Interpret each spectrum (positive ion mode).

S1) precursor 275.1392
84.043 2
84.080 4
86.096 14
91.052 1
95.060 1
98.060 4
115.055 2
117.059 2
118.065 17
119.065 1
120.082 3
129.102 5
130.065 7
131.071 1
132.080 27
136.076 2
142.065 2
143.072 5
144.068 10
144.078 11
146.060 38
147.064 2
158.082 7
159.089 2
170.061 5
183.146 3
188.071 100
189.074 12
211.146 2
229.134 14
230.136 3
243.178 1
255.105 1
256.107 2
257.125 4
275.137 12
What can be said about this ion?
Tentatively 3-(1H-indol-3-yl)-2-(2-methylpropanamido)propanoic acid, CC(C)C(=O)NC(Cc1c[nH]c2ccccc12)C(=O)O or a related isomer (C15H18N2O3, [M+H]+). Confidence 0.52. Elutes at 97 s.
Peak formulas, by exact mass: 275.137 precursor; 229.134 C14H17N2O+ loss of CH2O2; 188.071 C11H10NO2+ loss of C4H9NO; 146.060 C9H8NO+; 132.080 C9H10N+; 130.065 C9H8N+; 118.065 C8H8N+; 86.096 C5H12N+; 84.080 C5H10N+

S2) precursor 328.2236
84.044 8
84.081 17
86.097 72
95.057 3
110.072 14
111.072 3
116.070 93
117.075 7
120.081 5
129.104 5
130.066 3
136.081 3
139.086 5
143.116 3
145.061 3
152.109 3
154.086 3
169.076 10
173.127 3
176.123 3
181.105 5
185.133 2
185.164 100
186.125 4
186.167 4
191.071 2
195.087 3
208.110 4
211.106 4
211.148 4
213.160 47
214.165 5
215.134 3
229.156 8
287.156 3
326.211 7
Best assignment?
Tentatively Leu-Val-Pro, CC(C)CC(N)C(=O)NC(C(=O)N1CCCC1C(=O)O)C(C)C or a related isomer (C16H29N3O4, [M+H]+). Confidence 0.52. Elutes at 98 s.
Peak formulas, by exact mass: 213.160 C11H21N2O2+; 185.164 C10H21N2O+; 169.076 C11H9N2+; 139.086 C7H11N2O+; 116.070 C5H10NO2+; 86.097 C5H12N+; 84.081 C5H10N+; 84.044 C4H6NO+
Possible structures for C16H29N3O4 [M+H]+ (probability): 10% Ile-Val-Pro, CCC(C)C(N)C(=O)NC(C(=O)N1CCCC1C(=O)O)C(C)C; 8% Val-Ile-Pro, CCC(C)C(NC(=O)C(N)C(C)C)C(=O)N1CCCC1C(=O)O; 6% Leu-Val-Pro, CC(C)CC(N)C(=O)NC(C(=O)N1CCCC1C(=O)O)C(C)C; 4% Val-Leu-Pro, CC(C)CC(NC(=O)C(N)C(C)C)C(=O)N1CCCC1C(=O)O; 72% none of these

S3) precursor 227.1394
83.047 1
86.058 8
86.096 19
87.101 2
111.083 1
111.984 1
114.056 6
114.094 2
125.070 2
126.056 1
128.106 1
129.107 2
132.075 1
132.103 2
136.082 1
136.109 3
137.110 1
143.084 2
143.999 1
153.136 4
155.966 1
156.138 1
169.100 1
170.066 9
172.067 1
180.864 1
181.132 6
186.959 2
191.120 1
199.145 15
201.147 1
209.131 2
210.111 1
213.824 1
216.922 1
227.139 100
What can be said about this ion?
Ion C11H19N2O3+, likely [M+H]+ of C11H18N2O3; structure open. Likely class: Carboxylic acids and derivatives. A better scan would help confirm this. Confidence 0.88. Elutes at 98 s.
Peak formulas, by exact mass: 227.139 precursor; 210.111 C11H16NO3+ loss of NH3; 199.145 C10H19N2O2+ loss of CO; 181.132 C10H17N2O+ loss of CH2O2; 156.138 C9H18NO+ loss of C2HNO2; 128.106 C7H14NO+ loss of C4H5NO2; 125.070 C6H9N2O+; 114.056 C5H8NO2+; 86.096 C5H12N+
Possible structures for C11H18N2O3 [M+H]+ (probability): 15% cyclo(L-Leu-L-4-Hyp), CC(C)CC1NC(=O)C2CC(O)CN2C1=O; 8% CC(C)CC1NC(=O)C2C(O)CCN2C1=O; 7% CCC(C)C1NC(=O)C2C(O)CCN2C1=O; 6% CCC(C)C1NC(=O)C2CC(O)CN2C1=O; 64% none of these

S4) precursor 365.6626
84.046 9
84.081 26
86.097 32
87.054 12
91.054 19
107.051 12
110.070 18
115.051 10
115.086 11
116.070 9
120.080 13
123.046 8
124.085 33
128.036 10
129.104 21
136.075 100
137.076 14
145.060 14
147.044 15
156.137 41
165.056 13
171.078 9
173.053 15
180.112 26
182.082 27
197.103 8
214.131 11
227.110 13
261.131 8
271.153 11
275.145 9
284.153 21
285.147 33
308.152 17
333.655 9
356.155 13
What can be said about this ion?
Fragments with one fitting formula: 145.060 C5H9N2O3+, 116.070 C5H10NO2+, 115.086 C5H11N2O+, 91.054 C7H7+, 87.054 C3H7N2O+, 86.097 C5H12N+, 84.081 C5H10N+. No formula scored well. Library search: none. Elutes at 99 s.

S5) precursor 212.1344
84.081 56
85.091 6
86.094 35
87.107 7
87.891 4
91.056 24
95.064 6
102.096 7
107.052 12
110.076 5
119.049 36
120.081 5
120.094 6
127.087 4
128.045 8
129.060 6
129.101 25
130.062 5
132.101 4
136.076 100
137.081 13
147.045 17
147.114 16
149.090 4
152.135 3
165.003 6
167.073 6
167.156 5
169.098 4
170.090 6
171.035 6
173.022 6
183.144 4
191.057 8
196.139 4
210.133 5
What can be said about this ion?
No formula scored well. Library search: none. Elutes at 99 s.

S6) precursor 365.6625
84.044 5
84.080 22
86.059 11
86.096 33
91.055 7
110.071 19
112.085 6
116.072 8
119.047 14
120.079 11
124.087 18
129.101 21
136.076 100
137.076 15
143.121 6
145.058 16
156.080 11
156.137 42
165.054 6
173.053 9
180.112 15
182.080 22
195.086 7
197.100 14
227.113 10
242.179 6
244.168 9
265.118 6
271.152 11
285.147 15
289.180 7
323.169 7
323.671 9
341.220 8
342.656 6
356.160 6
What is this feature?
Fragments with one fitting formula: 156.080 C11H10N+, 136.076 C8H10NO+, 91.055 C7H7+, 86.096 C5H12N+, 86.059 C4H8NO+, 84.080 C5H10N+, 84.044 C4H6NO+. No formula scored well. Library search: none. Elutes at 99 s.

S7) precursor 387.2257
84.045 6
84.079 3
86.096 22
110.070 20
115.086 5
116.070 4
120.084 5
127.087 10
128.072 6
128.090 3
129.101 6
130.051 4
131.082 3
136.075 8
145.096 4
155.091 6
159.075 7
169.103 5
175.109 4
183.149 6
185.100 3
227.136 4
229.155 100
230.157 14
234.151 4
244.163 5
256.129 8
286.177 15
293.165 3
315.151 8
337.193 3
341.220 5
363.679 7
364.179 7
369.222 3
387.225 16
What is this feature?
Ion C17H31N4O6+, likely [M+H]+ of C17H30N4O6; structure open. Likely class: Polypeptides. A better scan would help confirm this. Confidence 0.92. Elutes at 100 s.
Peak formulas, by exact mass: 387.225 precursor; 256.129 C11H18N3O4+; 229.155 C11H21N2O3+; 183.149 C10H19N2O+; 159.075 C6H11N2O3+; 155.091 C6H11N4O+; 145.096 C6H13N2O2+; 136.075 C8H10NO+; 127.087 C6H11N2O+; 116.070 C5H10NO2+; 115.086 C5H11N2O+; 110.070 C5H8N3+; 86.096 C5H12N+; 84.045 C4H6NO+
Possible structures for C17H30N4O6 [M+H]+ (probability): 8% CCC(C)C(NC(=O)C1CCCN1C(=O)CNC(=O)C(N)C(C)O)C(=O)O (in silico); 3% CC(C)CC(NC(=O)C1CCCN1C(=O)CNC(=O)C(N)C(C)O)C(=O)O (in silico); 89% none of these

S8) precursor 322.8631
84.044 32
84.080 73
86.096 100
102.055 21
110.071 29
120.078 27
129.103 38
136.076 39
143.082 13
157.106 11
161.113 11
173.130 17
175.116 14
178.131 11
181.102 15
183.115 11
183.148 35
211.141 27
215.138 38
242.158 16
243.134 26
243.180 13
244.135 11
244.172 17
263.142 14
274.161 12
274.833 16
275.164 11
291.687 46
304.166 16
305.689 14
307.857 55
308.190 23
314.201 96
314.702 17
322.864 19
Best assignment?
Fragments with one fitting formula: 102.055 C4H8NO2+, 86.096 C5H12N+, 84.080 C5H10N+, 84.044 C4H6NO+. No formula scored well. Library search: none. Elutes at 100 s.

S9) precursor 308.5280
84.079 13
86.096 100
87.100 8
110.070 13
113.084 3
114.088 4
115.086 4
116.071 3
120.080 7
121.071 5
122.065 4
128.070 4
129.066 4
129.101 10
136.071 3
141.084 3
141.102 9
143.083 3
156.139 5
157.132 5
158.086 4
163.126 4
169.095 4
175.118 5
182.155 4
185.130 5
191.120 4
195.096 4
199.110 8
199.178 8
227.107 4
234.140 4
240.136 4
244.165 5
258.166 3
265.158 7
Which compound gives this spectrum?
Fragments with one fitting formula: 86.096 C5H12N+. No formula scored well. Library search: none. Elutes at 101 s.

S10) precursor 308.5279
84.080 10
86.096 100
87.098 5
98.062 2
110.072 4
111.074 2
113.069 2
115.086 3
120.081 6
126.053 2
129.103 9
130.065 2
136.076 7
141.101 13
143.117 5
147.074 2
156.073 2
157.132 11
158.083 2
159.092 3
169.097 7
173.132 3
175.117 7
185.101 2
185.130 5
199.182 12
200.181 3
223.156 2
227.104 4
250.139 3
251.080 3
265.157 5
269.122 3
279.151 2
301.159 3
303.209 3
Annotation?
Fragments with one fitting formula: 86.096 C5H12N+, 84.080 C5H10N+. No formula scored well. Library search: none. Elutes at 102 s.

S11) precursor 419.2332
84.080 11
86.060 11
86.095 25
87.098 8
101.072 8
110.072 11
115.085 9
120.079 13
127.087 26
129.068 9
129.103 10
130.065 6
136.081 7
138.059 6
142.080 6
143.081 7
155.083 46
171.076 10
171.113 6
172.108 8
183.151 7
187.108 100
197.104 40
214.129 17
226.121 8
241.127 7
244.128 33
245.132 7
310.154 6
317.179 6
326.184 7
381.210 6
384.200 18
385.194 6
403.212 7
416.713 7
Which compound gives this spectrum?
Fragments with one fitting formula: 130.065 C9H8N+, 115.085 C5H11N2O+, 101.072 C4H9N2O+, 86.095 C5H12N+, 86.060 C4H8NO+, 84.080 C5H10N+. No formula scored well. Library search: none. Elutes at 102 s.

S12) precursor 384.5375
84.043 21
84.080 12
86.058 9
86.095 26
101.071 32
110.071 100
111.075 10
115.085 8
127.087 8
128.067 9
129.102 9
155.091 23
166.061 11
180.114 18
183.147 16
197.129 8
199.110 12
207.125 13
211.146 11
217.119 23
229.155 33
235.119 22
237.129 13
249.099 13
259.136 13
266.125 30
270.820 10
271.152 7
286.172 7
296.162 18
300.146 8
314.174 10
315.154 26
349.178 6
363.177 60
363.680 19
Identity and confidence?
Fragments with one fitting formula: 127.087 C6H11N2O+, 115.085 C5H11N2O+, 101.071 C4H9N2O+, 86.095 C5H12N+, 84.080 C5H10N+. No formula scored well. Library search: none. Elutes at 102 s.

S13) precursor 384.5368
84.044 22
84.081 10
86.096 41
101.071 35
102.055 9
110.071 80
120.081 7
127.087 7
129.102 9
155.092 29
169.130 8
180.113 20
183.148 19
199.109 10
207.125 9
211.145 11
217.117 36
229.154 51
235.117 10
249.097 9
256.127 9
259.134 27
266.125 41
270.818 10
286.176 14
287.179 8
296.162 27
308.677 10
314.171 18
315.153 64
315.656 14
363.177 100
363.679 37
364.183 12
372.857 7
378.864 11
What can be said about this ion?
Fragments with one fitting formula: 102.055 C4H8NO2+, 101.071 C4H9N2O+, 86.096 C5H12N+, 84.081 C5H10N+, 84.044 C4H6NO+. No formula scored well. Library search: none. Elutes at 103 s.

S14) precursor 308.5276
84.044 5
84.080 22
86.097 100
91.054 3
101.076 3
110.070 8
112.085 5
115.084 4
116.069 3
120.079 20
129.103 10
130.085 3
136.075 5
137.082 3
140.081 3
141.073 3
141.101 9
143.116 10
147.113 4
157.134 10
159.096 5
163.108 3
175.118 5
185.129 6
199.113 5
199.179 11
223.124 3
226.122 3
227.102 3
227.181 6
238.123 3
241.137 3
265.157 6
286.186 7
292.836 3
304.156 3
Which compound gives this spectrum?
Fragments with one fitting formula: 86.097 C5H12N+, 84.080 C5H10N+. No formula scored well. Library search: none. Elutes at 103 s.

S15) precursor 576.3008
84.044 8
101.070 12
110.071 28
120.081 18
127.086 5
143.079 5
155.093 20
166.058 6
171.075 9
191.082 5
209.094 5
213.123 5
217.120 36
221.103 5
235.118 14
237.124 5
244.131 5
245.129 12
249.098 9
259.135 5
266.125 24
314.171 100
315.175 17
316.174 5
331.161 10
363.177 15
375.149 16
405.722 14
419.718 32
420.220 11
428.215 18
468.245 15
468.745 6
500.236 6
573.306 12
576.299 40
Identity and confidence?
Fragments with one fitting formula: 101.070 C4H9N2O+, 84.044 C4H6NO+. No formula scored well. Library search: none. Elutes at 103 s.

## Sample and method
Study organism: Homo sapiens
Acquired on: maXis
Preparation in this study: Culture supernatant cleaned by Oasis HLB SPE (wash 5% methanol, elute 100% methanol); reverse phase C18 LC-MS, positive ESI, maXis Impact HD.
Sample metadata: setting: aerobic; method: C18 reverse phase, positive ESI, maXis Impact HD; strain: Staphylococcus epidermidis W23144; extract: SPE, 100% methanol elution; medium: reinforced clostridial medium; material: culture supernatant
Dataset: HMP cultures full set
Accession: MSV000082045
